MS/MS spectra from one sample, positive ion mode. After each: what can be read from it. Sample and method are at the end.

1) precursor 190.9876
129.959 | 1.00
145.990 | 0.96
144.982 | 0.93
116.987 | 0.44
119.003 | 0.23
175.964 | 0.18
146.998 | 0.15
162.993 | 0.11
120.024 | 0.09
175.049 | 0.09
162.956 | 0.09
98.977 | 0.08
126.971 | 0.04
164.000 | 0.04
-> Likely iron adduct ion: FeC4H9NO4+. Observed at 1394 s.

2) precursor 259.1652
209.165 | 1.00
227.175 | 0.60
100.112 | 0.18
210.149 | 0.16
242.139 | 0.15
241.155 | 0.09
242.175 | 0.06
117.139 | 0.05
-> Ion C12H23N2O4+, likely [M+H]+ of C12H22N2O4; structure open. Observed at 1422 s.

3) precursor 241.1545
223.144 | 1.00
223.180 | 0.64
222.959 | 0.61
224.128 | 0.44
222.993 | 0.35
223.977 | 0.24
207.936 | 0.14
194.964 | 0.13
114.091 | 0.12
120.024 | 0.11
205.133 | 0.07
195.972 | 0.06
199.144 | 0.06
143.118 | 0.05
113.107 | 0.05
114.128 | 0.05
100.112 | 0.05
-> Ion C12H21N2O3+, likely [M+H]+ of C12H20N2O3; structure open. Observed at 1459 s.

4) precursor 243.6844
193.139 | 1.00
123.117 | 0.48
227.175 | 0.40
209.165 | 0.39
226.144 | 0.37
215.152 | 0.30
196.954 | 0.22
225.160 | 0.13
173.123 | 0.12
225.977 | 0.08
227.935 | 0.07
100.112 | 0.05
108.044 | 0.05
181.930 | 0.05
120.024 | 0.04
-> No annotation. Observed at 1461 s.

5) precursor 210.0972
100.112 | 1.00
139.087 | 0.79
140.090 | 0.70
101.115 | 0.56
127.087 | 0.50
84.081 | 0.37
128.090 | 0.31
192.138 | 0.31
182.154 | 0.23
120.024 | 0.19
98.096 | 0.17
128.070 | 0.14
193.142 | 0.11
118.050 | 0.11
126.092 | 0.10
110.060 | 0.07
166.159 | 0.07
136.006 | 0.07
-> Low-mass fragments fit 118.050 C4H8NO3+. Observed at 1511 s.

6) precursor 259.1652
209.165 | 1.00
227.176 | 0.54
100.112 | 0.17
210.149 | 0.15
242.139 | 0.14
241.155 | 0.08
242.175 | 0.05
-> Ion C12H23N2O4+, likely [M+H]+ of C12H22N2O4; structure open. Observed at 1516 s.

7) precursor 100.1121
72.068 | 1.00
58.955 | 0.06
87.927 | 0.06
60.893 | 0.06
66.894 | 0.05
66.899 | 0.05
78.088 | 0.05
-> Ion formula probably C6H14N+. Much of the strong signal is not assigned to this ion. Observed at 1540 s.

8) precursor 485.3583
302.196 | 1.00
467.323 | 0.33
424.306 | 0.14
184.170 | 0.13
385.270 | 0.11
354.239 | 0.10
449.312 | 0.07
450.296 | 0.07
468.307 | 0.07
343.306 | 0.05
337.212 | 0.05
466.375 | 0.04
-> Ion C26H49N2O6+, likely [M+H]+ of C26H48N2O6; structure open. Observed at 1557 s.
Peak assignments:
- 184.170 C11H22NO+
- 302.196 C15H28NO5+ (C11H21NO lost)
- 354.239 C20H34O5+•
- 385.270 C20H37N2O5+ (C6H12O lost)
- 424.306 C24H42NO5+ (C2H7NO lost)
- 467.323 C26H45NO6+•

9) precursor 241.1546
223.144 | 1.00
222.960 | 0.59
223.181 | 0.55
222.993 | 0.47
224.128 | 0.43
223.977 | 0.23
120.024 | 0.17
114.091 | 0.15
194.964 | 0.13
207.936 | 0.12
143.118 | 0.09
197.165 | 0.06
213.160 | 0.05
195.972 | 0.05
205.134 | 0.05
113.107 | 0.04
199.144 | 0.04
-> Ion C12H21N2O3+, likely [M+H]+ of C12H20N2O3; structure open. Observed at 1590 s.

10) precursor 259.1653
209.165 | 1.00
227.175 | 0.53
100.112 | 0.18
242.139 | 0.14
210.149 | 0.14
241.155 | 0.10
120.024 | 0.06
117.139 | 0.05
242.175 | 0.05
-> Ion C12H23N2O4+, likely [M+H]+ of C12H22N2O4; structure open. Observed at 1593 s.

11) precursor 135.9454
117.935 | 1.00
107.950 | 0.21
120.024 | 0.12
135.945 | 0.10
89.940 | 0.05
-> Likely inorganic or metal-containing ion. Observed at 1596 s.

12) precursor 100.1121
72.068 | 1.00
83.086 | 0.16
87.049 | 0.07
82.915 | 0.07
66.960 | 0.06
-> Composition C6H14N+; not identified further. Much of the strong signal is not assigned to this ion. Observed at 1601 s.

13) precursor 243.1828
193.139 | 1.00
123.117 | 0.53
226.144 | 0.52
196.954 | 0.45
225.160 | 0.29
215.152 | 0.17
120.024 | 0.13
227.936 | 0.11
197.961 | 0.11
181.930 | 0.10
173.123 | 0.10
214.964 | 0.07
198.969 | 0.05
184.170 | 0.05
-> Losses from the precursor: C2H4 to 215.152. Low-mass fragments fit 123.117 C9H15+. Observed at 1605 s.

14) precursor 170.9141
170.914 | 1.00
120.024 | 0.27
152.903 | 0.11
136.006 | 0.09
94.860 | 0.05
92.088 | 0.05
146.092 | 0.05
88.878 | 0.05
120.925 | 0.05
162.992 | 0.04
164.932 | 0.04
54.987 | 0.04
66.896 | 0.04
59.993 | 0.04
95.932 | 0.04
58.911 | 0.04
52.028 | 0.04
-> Losses from the precursor: H2O to 152.903. Observed at 1678 s.

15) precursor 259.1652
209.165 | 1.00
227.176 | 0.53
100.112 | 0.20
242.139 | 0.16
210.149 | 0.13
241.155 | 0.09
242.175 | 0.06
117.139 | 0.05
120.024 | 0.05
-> Ion C12H23N2O4+, likely [M+H]+ of C12H22N2O4; structure open. Observed at 1683 s.

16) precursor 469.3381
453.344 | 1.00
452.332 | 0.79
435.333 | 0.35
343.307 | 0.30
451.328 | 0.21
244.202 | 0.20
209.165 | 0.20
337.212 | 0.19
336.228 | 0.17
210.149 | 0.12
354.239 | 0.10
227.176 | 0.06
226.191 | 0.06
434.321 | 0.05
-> Ion C24H45N4O5+, likely [M+H]+ of C24H44N4O5; structure open. Observed at 1717 s.

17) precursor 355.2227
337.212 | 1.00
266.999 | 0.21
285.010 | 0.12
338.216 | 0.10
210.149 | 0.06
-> Formula candidates: C18H31N2O5+, score 0.83. Top candidate: [M+H]+ of C18H30N2O5. Assuming C18H31N2O5+: fragments: 337.212 C18H29N2O4+, 210.149 C12H20NO2+. Losses from the precursor: H2O to 337.212. Observed at 1718 s.

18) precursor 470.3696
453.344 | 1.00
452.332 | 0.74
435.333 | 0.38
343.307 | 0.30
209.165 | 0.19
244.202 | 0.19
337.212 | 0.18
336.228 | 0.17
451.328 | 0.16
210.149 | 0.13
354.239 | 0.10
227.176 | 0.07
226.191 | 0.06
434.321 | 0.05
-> Ion formula probably C24H48N5O4+. Observed at 1727 s.
Peak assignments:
- 209.165 C12H21N2O+
- 210.149 C12H20NO2+
- 226.191 C12H24N3O+
- 227.176 C12H23N2O2+
- 244.202 C12H26N3O2+
- 336.228 C20H32O4+•
- 343.307 C18H39N4O2+ (C6H9NO2 lost)
- 354.239 C18H32N3O4+ (C6H16N2 lost)
- 435.333 C24H43N4O3+ (H2O + NH3 lost)
- 453.344 C24H45N4O4+ (NH3 lost)
Ranked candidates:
- O=C1CCCCC(=O)NCCCCCCNC(=O)CCCCC(=O)NCCCCCCN1 as [M+NH4]+ 7%
- NCCCCCCNC(=O)CCCCC(=O)NCCCCCCNC(=O)CCCCC(N)=O as [M+H]+ (in silico) 6%
- something else 87%

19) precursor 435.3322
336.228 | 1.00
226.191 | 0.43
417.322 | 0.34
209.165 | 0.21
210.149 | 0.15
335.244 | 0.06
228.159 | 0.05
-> Ion formula probably C24H43N4O3+. Another ion of the same compound would help confirm this. Observed at 1745 s.
Peak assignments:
- 209.165 C12H21N2O+
- 210.149 C12H20NO2+
- 226.191 C12H24N3O+
- 228.159 C12H22NO3+
- 335.244 C18H31N4O2+ (C6H12O lost)
- 336.228 C18H30N3O3+ (C6H13N lost)
- 417.322 C24H41N4O2+ (H2O lost)

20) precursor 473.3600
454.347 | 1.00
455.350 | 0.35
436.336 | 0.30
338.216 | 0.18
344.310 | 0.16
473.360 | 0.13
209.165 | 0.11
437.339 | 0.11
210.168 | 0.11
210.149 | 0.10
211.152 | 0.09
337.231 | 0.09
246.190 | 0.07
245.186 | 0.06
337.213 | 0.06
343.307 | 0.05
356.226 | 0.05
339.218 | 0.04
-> Composition C24H47N4O5+; not identified further. What was isolated is the M+2 isotope of that ion. Observed at 1772 s.

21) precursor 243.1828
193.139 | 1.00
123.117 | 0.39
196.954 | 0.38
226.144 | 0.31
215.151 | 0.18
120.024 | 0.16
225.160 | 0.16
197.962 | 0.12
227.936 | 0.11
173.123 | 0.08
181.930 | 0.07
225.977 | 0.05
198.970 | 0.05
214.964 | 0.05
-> Losses from the precursor: C2H4 to 215.151. Low-mass fragments fit 123.117 C9H15+. Observed at 1790 s.

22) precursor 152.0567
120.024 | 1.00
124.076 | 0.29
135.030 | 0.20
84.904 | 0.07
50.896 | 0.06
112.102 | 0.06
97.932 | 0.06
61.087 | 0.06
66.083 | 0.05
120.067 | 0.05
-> Composition C5H6N5O+; not identified further. Much of the strong signal is not assigned to this ion. Observed at 1792 s.

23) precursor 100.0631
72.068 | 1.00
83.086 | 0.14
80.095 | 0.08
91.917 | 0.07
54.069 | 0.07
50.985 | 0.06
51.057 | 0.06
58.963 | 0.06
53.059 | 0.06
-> Losses from the precursor: CO to 72.068. Observed at 1794 s.

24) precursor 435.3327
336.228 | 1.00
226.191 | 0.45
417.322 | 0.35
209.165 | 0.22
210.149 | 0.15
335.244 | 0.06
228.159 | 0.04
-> Ion formula probably C24H43N4O3+. Another ion of the same compound would help confirm this. Observed at 1810 s.
Peak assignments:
- 209.165 C12H21N2O+
- 210.149 C12H20NO2+
- 226.191 C12H24N3O+
- 228.159 C12H22NO3+
- 335.244 C18H31N4O2+ (C6H12O lost)
- 336.228 C18H30N3O3+ (C6H13N lost)
- 417.322 C24H41N4O2+ (H2O lost)

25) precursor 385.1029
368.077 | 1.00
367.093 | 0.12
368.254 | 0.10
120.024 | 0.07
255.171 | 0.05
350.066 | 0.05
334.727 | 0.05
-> Ion formula probably C19H17N2O7+. Observed at 1814 s.
Peak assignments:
- 350.066 C19H12NO6+ (H2O + NH3 lost)
- 367.093 C19H15N2O6+ (H2O lost)
- 368.077 C19H14NO7+ (NH3 lost)
Ranked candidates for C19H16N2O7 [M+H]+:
- NC(=O)C1=C(O)C2(O)C(=O)c3c(cc4cccc(O)c4c3O)CC2C(N)C1=O 39%
- something else 61%

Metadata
Source given for the study: environmental samples
MS platform: LTQ Orbitrap Velos Pro
Material: stream water
Health: hydraulic fracturing unimpacted
Time: day 7
Microcosm type: biotic
Setting: East Elk stream
Treatment: DBNPA biocide
Dataset: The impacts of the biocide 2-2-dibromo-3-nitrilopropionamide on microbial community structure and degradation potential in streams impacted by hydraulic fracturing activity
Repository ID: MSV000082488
